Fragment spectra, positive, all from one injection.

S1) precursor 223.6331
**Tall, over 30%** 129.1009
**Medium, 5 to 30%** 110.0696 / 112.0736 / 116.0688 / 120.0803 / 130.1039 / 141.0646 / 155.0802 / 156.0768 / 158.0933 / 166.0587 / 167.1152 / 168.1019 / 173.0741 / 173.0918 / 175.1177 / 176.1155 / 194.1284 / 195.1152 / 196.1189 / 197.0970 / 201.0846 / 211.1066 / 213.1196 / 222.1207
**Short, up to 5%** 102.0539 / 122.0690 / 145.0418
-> Formula: undetermined. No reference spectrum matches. Observed at 1.0 min.

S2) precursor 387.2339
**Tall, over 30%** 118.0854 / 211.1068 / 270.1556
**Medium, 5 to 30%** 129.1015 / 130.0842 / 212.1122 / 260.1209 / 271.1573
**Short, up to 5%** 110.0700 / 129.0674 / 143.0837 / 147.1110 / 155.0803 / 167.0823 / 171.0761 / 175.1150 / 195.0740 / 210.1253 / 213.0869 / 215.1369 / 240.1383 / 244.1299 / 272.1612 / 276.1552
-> Small ions: 129.1015 C6H13N2O+, 118.0854 C5H12NO2+. Formula: undetermined. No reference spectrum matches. Observed at 1.1 min.

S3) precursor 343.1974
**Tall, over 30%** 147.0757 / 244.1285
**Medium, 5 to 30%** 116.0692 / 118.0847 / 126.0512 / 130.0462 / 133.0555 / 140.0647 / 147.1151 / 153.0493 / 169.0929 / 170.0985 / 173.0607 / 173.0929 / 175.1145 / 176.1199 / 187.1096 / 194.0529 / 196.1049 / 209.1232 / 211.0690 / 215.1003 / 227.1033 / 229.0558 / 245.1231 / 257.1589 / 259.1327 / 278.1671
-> Small ions: 147.1151 C11H15+, 118.0847 C5H12NO2+, 116.0692 C5H10NO2+. Formula: undetermined. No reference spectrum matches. Observed at 1.3 min.

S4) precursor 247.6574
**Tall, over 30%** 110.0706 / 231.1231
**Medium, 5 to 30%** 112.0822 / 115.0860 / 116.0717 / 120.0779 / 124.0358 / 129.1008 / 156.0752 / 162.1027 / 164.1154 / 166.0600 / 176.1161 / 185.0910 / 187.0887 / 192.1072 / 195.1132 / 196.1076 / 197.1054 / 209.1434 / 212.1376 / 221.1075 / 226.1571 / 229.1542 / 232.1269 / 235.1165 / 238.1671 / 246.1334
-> Formula: undetermined. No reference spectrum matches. Observed at 1.6 min.

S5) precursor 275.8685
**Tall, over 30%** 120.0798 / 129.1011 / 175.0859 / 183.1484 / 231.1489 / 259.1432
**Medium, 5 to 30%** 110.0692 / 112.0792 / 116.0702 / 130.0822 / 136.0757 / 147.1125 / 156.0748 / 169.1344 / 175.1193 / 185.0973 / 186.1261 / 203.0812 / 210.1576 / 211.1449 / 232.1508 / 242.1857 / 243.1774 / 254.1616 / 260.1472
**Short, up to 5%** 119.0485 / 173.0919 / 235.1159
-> Formula: undetermined. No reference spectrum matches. Observed at 3.6 min.

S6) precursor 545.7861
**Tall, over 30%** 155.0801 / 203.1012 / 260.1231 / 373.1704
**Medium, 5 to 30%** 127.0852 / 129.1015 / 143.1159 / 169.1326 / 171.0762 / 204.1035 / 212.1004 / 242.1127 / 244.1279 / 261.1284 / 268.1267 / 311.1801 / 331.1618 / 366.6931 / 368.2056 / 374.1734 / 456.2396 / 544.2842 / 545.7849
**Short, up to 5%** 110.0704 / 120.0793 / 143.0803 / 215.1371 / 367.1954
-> Small ions: 169.1326 C9H17N2O+, 129.1015 C6H13N2O+. Formula: undetermined. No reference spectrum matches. Observed at 3.7 min.

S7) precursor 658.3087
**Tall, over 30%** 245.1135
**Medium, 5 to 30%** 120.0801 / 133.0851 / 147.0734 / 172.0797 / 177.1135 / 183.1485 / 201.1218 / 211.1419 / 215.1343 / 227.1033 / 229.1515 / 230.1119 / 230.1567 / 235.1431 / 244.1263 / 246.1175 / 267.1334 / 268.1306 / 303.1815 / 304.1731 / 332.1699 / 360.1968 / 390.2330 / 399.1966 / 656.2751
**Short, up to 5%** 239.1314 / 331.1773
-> Small ions: 133.0851 C6H13O3+, 120.0801 C8H10N+. Formula: undetermined. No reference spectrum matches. Observed at 6.9 min.

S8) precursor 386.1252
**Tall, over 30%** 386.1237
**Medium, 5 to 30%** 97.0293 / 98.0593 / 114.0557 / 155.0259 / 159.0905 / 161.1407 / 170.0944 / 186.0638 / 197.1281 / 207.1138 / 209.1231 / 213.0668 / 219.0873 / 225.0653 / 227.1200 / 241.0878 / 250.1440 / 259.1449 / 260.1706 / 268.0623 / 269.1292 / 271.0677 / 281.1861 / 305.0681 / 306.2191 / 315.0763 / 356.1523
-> Best ion formula, uncertain: C18H20N5O3S+. A better scan would help confirm this. Observed at 7.4 min.
Peaks: 386.1237 C18H20N5O3S+ precursor | 305.0681 C13H13N4O3S+ loss of C5H7N | 271.0677 C12H9N5O3+• | 268.0623 C13H10N5S+ loss of C5H10O3 | 250.1440 C17H18N2+• | 241.0878 C12H17O3S+ loss of C6H3N5 | 225.0653 C13H9N2O2+ loss of C5H11N3OS | 213.0668 C9H13N2O2S+ loss of C9H7N3O | 170.0944 C12H12N+ | 159.0905 C10H11N2+ | 155.0259 C6H7N2OS+ | 98.0593 C5H8NO+

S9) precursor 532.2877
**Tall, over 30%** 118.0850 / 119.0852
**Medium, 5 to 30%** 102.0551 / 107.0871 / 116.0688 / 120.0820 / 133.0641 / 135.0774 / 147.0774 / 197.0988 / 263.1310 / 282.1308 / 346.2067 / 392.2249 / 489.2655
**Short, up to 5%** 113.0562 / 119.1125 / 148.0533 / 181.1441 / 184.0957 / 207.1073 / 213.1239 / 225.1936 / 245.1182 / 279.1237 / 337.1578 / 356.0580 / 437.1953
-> Small ions: 119.0852 C9H11+, 118.0850 C5H12NO2+, 116.0688 C5H10NO2+, 102.0551 C4H8NO2+. Formula: undetermined. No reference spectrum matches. Observed at 7.6 min.

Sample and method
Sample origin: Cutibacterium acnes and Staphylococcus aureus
Acquired on: maXis
Medium: BHI liquid medium
Treatment: coculture
Material: culture supernatant XAD16 extract
Method: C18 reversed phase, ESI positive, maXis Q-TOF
Setting: anaerobic culture
Strain: KPA171202 and JE2
Project: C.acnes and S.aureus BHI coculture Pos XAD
